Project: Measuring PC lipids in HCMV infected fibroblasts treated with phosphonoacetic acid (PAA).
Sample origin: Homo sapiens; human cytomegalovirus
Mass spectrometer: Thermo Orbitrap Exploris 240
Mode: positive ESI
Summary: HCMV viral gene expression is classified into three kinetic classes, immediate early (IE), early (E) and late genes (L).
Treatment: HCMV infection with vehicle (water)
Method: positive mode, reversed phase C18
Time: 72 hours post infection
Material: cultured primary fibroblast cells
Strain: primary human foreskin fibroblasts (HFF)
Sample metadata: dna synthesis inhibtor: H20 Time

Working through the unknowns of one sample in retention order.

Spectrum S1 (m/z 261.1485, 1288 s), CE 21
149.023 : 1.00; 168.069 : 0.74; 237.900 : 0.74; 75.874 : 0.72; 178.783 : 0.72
Best ion formula, uncertain: C16H21O3+.

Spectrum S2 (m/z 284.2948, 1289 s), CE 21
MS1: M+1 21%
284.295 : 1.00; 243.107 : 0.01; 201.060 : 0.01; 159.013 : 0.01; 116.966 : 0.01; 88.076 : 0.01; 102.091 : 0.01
Best ion formula, uncertain: C18H38NO+. This scan alone may not settle the call.

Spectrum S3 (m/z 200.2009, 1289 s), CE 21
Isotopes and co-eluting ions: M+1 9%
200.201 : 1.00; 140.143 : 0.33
C12H26NO+; most likely C12H25NO as [M+H]+. No structure assigned. Estimated probability 0.76.
